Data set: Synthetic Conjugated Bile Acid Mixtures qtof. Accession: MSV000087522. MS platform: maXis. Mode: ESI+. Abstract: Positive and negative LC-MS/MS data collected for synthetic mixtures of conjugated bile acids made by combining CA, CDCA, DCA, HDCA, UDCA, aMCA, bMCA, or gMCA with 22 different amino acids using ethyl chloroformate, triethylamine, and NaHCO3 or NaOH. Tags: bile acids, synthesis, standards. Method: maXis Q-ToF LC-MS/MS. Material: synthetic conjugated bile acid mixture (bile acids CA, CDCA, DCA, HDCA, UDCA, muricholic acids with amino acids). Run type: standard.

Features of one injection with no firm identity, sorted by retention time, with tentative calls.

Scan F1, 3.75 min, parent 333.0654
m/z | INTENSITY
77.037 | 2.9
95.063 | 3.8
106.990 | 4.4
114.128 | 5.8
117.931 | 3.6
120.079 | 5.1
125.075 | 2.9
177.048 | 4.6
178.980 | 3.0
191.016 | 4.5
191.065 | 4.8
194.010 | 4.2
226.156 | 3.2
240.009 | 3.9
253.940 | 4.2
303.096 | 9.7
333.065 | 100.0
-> Best ion formula, uncertain: C12H14N4NaO4S+. Another ion of the same compound would help confirm this. Confidence 0.57.
Peak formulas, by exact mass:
  95.063 = C5H7N2+
  191.065 = C10H11N2S+
  333.065 = precursor

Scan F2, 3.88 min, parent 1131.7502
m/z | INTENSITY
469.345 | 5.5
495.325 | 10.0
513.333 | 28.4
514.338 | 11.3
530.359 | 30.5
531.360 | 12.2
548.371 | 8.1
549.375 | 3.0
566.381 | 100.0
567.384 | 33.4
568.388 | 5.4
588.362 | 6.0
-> The ion is C60H103N6O14+. Much of the strong signal is not assigned to this ion.

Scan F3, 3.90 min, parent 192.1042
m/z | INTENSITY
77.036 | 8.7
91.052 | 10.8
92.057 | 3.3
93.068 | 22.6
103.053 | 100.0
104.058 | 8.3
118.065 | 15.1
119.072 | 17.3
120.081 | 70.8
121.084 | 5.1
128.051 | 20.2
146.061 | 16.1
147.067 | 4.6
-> Tentative formulas, best first: C11H14NO2+ (score 0.47, explains 60%).

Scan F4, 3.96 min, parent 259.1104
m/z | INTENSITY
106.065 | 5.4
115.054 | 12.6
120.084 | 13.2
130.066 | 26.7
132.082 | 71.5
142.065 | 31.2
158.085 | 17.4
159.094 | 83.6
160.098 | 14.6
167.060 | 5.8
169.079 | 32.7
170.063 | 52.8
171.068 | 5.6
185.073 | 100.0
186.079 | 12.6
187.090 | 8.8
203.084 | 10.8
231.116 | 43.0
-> Precursor loses CO to 231.116. Tentative formulas, best first: C14H15N2O3+ (score 0.09, explains 87%).

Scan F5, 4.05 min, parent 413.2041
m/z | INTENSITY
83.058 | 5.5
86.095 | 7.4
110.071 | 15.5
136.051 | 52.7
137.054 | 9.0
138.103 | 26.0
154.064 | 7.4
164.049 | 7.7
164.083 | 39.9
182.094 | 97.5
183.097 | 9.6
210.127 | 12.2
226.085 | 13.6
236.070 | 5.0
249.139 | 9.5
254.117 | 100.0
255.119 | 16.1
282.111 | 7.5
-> Precursor loses C8H13NO5 to 210.127. Tentative formulas, best first: C18H29N4O7+ (score 0.14, explains 90%).

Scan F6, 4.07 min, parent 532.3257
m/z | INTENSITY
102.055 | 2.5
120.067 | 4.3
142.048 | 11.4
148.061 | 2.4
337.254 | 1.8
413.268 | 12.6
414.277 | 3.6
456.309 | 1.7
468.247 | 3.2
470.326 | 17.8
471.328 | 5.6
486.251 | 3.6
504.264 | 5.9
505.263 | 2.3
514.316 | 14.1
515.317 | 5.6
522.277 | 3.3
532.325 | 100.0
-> [M+Na]+ of C28H47NO7; probably Thr-CA, CC(O)C(NC(=O)CCC(C)C1CCC2C3C(O)CC4CC(O)CCC4(C)C3CC(O)C12C)C(=O)O or a near isomer. Likely class: Steroids and steroid derivatives. Confidence 0.88.
Peak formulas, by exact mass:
  102.055 = C4H8NO2+
  120.067 = C4H10NO3+
  142.048 = C4H9NNaO3+
  148.061 = C5H10NO4+
  337.254 = C22H34NaO+
  470.326 = C27H45NNaO4+
  514.316 = C28H45NNaO6+
  532.325 = precursor

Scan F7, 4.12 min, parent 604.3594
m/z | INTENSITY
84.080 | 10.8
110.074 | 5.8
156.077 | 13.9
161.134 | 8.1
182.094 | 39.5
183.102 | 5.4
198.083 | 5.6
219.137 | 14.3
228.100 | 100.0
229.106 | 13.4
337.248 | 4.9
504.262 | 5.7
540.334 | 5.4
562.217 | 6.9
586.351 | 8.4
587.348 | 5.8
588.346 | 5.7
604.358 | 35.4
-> Low-mass fragments fit 84.080 C5H10N+. Tentative formulas, best first: C32H50N3O8+ (score 0.24, explains 82%).

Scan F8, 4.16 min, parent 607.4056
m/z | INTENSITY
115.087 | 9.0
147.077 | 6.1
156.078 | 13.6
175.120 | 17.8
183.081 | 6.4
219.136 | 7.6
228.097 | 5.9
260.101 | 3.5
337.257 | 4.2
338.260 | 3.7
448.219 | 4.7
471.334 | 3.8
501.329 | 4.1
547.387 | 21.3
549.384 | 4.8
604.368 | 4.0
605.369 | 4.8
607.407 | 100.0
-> Best ion formula, uncertain: C32H55N4O7+. This scan alone may not settle the call. Confidence 0.66.
Peak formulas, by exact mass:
  115.087 = C5H11N2O+
  147.077 = C5H11N2O3+
  156.078 = C6H10N3O2+
  175.120 = C6H15N4O2+
  183.081 = C13H11O+
  219.136 = C9H19N2O4+
  337.257 = C24H33O+
  547.387 = C30H51N4O5+
  607.407 = precursor

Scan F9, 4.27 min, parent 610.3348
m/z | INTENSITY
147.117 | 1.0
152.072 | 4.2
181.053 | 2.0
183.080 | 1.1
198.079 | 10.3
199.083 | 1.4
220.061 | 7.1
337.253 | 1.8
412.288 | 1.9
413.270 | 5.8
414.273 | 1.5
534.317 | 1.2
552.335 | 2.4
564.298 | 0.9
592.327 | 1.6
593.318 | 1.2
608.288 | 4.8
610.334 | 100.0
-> [M+Na]+ of C33H49NO8; probably Ldopa-ca, CC(CCC(=O)NC(Cc1ccc(O)c(O)c1)C(=O)O)C1CCC2C3C(O)CC4CC(O)CCC4(C)C3CC(O)C12C or a near isomer. Confidence 0.86.
Peak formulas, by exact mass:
  152.072 = C8H10NO2+
  198.079 = C9H12NO4+
  534.317 = C31H45NNaO5+
  564.298 = C31H43NNaO7+
  592.327 = C33H47NNaO7+
  593.318 = C33H46NaO8+
  610.334 = precursor
Chance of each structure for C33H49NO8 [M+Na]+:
  Ldopa-ca, CC(CCC(=O)NC(Cc1ccc(O)c(O)c1)C(=O)O)C1CCC2C3C(O)CC4CC(O)CCC4(C)C3CC(O)C12C, p=0.17
  LDOPA-gMCA, CC(CCC(=O)NC(Cc1ccc(O)c(O)c1)C(=O)O)C1CCC2C3C(O)C(O)C4CC(O)CCC4(C)C3CCC12C (in silico), p=0.05
  other, p=0.78

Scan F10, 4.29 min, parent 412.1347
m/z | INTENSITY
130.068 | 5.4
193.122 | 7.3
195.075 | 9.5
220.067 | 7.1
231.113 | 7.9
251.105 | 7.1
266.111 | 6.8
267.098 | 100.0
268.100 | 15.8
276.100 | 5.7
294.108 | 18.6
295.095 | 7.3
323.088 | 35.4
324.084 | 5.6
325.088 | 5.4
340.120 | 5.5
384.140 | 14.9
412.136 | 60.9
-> Precursor loses CO to 384.140. Tentative formulas, best first: C17H22N3O9+ (score 0.20, explains 93%).

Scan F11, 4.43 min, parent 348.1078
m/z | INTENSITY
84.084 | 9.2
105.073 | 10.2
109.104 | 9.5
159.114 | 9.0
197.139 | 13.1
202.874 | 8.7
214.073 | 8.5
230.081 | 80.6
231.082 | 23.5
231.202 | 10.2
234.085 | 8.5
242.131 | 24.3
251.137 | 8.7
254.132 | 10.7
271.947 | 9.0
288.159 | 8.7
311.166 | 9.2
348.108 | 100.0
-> C15H19NNaO7+; most likely C15H19NO7 as [M+Na]+. No structure assigned. Likely class: Carboxylic acids and derivatives. Another ion of the same compound would help confirm this. Confidence 0.85.
Peak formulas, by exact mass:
  109.104 = C8H13+
  214.073 = C9H12NO5+
  348.108 = precursor

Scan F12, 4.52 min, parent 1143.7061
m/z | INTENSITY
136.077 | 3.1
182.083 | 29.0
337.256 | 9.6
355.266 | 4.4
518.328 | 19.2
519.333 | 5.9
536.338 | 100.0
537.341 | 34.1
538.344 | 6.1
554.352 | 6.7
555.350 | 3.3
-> The ion is C66H99N2O14+. Much of the strong signal is not assigned to this ion.

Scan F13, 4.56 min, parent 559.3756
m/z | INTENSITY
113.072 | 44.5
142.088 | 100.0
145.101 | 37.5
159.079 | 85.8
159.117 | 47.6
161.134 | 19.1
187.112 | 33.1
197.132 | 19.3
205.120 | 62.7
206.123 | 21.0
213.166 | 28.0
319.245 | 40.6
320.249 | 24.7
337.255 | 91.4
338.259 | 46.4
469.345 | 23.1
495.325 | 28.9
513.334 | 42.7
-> C30H52N2NaO6+; most likely C30H52N2O6 as [M+Na]+. No structure assigned. This scan alone may not settle the call. Confidence 0.76.
Peak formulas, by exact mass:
  113.072 = C5H9N2O+
  142.088 = C7H12NO2+
  161.134 = C12H17+
  213.166 = C16H21+
  338.259 = C16H36NO6+
  513.334 = C28H46N2NaO5+
Chance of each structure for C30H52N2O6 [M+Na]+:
  Lys-bMCA, CC(CCC(=O)NC(CCCCN)C(=O)O)C1CCC2C3C(O)C(O)C4CC(O)CCC4(C)C3CCC12C (in silico), p=0.16
  other, p=0.84

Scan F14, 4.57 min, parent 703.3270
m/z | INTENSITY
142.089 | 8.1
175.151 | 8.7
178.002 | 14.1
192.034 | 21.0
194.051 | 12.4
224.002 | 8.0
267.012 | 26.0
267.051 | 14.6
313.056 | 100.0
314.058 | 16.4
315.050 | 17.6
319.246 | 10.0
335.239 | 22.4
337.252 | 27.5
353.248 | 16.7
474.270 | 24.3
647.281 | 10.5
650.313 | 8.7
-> Low-mass fragments fit 142.089 C7H12NO2+.

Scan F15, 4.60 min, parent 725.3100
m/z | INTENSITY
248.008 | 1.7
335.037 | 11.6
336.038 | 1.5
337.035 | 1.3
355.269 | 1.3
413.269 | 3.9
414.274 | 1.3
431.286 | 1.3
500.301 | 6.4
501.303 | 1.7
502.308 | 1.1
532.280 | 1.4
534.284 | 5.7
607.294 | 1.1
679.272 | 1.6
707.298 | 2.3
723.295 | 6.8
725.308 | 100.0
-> Precursor loses H2O to 707.298, C2H6O to 679.272. Tentative formulas, best first: C41H45N2O10+ (score 0.14, explains 97%).

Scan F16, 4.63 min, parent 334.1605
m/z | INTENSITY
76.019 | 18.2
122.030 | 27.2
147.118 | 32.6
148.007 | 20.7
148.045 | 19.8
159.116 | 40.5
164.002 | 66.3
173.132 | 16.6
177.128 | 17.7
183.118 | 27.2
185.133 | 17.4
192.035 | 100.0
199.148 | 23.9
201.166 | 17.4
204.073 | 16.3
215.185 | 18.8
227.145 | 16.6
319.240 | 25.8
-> Unassigned.

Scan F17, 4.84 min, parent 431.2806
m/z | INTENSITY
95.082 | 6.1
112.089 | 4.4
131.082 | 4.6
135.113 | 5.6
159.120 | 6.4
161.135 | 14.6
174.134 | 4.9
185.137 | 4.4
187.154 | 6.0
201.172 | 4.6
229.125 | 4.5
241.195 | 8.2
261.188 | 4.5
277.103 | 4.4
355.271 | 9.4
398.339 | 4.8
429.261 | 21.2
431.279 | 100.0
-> Best ion formula, uncertain: C24H40NaO5+. This scan alone may not settle the call.

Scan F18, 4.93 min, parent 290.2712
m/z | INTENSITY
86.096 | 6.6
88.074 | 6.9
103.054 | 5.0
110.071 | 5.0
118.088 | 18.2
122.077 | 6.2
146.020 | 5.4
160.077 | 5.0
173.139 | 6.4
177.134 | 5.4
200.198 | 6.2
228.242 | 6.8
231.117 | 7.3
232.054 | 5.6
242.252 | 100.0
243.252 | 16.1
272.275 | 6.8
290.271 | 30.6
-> Low-mass fragments fit 118.088 C5H12NO2+, 86.096 C5H12N+. Tentative formulas, best first: C16H36NO3+ (score 0.21, explains 36%).

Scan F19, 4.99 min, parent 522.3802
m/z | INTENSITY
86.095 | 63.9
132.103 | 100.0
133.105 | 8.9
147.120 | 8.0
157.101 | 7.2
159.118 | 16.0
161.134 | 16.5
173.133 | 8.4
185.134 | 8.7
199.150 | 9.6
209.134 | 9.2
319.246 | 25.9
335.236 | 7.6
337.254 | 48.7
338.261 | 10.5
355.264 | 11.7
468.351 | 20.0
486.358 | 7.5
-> C30H52NO6+; most likely C30H51NO6 as [M+H]+. No structure assigned.

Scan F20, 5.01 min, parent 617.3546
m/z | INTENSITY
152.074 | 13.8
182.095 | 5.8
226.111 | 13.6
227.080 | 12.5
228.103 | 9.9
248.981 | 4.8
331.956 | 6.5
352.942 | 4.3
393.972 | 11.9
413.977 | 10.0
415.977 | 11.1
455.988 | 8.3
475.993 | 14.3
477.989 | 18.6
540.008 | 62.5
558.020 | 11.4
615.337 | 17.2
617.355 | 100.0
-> The ion is C35H50N2NaO6+. This scan alone may not settle the call.

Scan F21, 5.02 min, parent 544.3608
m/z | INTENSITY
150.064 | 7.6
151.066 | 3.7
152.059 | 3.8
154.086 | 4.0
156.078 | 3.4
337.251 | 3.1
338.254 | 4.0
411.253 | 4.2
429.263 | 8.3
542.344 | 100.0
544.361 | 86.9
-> Best ion formula, uncertain: C30H51NNaO6+.

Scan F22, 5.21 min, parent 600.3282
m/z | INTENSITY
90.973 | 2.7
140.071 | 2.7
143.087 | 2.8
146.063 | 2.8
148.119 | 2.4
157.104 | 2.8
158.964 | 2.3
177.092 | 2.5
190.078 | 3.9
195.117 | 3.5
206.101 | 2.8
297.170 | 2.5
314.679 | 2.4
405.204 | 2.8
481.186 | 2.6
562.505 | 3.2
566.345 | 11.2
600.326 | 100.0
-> Best ion formula, uncertain: C35H47NNaO6+. Another ion of the same compound would help confirm this. Confidence 0.83.
Peak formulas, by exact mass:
  143.087 = C11H11+
  157.104 = C12H13+
  405.204 = C24H30NaO4+

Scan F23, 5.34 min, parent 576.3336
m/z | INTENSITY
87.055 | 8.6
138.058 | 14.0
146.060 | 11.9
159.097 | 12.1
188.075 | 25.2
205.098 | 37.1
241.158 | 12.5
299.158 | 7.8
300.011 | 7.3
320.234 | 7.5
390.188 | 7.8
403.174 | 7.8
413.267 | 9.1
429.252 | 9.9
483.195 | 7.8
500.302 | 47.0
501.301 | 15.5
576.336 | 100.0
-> Precursor loses C2H5NO2 to 501.301. Low-mass fragments fit 87.055 C3H7N2O+.

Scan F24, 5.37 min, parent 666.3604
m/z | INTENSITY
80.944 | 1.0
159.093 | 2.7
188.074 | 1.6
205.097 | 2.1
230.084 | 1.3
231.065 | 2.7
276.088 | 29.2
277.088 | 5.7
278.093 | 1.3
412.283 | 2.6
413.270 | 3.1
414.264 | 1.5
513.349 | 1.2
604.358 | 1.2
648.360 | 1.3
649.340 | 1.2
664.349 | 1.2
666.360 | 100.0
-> Tentative formulas, best first: C31H57NO12P+ (score 0.08, explains 97%).

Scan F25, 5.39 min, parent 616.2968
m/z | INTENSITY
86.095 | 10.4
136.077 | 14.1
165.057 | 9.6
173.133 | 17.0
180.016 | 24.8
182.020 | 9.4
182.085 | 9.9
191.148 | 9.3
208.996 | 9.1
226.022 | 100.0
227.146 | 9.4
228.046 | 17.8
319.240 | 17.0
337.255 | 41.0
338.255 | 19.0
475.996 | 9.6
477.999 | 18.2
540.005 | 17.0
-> Tentative formulas, best first: C26H50NO13S+ (score 0.12, explains 82%).
